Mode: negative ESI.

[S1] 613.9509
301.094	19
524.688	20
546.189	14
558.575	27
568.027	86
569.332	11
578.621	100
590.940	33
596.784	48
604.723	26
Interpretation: Likely inorganic or metal-containing ion. It comes off at 18.0 min. Collision energy 35.

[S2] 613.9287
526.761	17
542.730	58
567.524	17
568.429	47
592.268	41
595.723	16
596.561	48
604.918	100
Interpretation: Likely inorganic or metal-containing ion. It comes off at 19.1 min. Collision energy 35.

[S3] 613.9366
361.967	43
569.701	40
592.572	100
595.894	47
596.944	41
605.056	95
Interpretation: Likely inorganic or metal-containing ion. It comes off at 19.6 min. Collision energy 35.

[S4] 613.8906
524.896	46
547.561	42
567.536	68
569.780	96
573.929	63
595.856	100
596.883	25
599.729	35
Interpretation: Likely inorganic or metal-containing ion. The spectrum may be mixed. It comes off at 19.8 min. Collision energy 35.

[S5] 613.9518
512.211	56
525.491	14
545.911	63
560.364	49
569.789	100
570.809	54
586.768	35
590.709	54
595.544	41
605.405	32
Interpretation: Likely inorganic or metal-containing ion. The spectrum may be mixed. It comes off at 20.0 min. Collision energy 35.

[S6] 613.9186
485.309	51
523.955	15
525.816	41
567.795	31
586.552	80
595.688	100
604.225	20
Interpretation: Likely inorganic or metal-containing ion. It comes off at 20.2 min. Collision energy 35.

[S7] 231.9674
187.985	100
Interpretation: Likely inorganic or metal-containing ion. The spectrum may be mixed. It comes off at 20.4 min. Collision energy 35.

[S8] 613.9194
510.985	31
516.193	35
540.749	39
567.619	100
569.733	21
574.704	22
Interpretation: Likely inorganic or metal-containing ion. The spectrum may be mixed. It comes off at 20.6 min. Collision energy 35.

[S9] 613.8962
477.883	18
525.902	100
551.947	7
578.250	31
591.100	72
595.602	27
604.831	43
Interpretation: Likely inorganic or metal-containing ion. The spectrum may be mixed. It comes off at 20.7 min. Collision energy 35.

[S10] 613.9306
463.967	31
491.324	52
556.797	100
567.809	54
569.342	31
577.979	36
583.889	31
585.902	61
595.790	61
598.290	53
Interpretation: Likely inorganic or metal-containing ion. It comes off at 21.0 min. Collision energy 35.

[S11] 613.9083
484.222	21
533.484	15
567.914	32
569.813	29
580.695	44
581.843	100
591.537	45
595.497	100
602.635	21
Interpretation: Likely inorganic or metal-containing ion. The spectrum may be mixed. It comes off at 21.1 min. Collision energy 35.

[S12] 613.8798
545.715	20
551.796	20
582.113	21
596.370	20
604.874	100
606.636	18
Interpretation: Likely inorganic or metal-containing ion. The spectrum may be mixed. It comes off at 21.9 min. Collision energy 35.

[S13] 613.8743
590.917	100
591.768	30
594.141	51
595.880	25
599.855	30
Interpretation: Likely inorganic or metal-containing ion. The spectrum may be mixed. It comes off at 22.8 min. Collision energy 35.

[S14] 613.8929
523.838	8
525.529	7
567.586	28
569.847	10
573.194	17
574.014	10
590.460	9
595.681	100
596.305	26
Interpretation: Likely inorganic or metal-containing ion. The spectrum may be mixed. It comes off at 22.9 min. Collision energy 35.

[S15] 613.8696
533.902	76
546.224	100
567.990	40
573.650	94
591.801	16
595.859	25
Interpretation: Likely inorganic or metal-containing ion. The spectrum may be mixed. It comes off at 24.5 min. Collision energy 35.

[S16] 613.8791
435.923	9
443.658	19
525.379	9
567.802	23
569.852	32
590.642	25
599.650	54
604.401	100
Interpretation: Likely inorganic or metal-containing ion. The spectrum may be mixed. It comes off at 24.5 min. Collision energy 35.

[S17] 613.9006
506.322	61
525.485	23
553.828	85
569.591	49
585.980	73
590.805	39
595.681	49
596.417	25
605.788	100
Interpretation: Likely inorganic or metal-containing ion. It comes off at 24.9 min. Collision energy 35.

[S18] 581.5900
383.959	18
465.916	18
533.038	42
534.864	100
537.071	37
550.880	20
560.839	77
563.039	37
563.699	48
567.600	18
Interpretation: Likely inorganic or metal-containing ion. It comes off at 25.3 min. Collision energy 35.

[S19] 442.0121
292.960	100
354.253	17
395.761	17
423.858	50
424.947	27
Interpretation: Likely inorganic or metal-containing ion. It comes off at 25.3 min. Collision energy 35.

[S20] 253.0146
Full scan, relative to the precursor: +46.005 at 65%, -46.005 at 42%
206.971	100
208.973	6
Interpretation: Likely inorganic or metal-containing ion. It comes off at 25.6 min. Collision energy 35.

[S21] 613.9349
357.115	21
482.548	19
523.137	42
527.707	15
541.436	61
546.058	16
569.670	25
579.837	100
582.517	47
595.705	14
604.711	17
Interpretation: Likely inorganic or metal-containing ion. The spectrum may be mixed. It comes off at 25.6 min. Collision energy 35.

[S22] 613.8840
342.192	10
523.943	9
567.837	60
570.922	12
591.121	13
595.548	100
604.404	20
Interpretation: Likely inorganic or metal-containing ion. The spectrum may be mixed. It comes off at 25.7 min. Collision energy 35.

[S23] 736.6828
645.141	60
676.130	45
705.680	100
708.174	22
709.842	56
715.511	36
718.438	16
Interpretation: Best ion formula, uncertain: C46H90NO5-. Much of the strong signal is not assigned to this ion. It comes off at 26.2 min. Collision energy 35.

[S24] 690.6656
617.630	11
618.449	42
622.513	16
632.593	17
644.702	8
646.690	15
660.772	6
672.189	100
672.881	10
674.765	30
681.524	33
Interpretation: Likely inorganic or metal-containing ion. It comes off at 26.3 min. Collision energy 35.

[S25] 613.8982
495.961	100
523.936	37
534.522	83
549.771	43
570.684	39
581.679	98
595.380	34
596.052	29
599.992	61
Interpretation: Likely inorganic or metal-containing ion. The spectrum may be mixed. It comes off at 26.7 min. Collision energy 35.

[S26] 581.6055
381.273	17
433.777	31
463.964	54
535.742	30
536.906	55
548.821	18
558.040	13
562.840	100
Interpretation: Likely inorganic or metal-containing ion. The spectrum may be mixed. It comes off at 26.8 min. Collision energy 35.

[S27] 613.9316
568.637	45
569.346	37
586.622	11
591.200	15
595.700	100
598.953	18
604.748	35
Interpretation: Likely inorganic or metal-containing ion. The spectrum may be mixed. It comes off at 26.9 min. Collision energy 35.

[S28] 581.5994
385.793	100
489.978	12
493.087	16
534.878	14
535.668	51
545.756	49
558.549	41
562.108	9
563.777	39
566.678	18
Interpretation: Likely inorganic or metal-containing ion. The spectrum may be mixed. It comes off at 27.0 min. Collision energy 35.

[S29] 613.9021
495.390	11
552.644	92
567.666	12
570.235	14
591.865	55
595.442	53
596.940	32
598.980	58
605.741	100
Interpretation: Likely inorganic or metal-containing ion. It comes off at 27.1 min. Collision energy 35.

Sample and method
Acquired on: LTQ-FT (Thermo Fisher Scientific)
Sample metadata: blank injection
Data set: LC-MS analysis of parsley
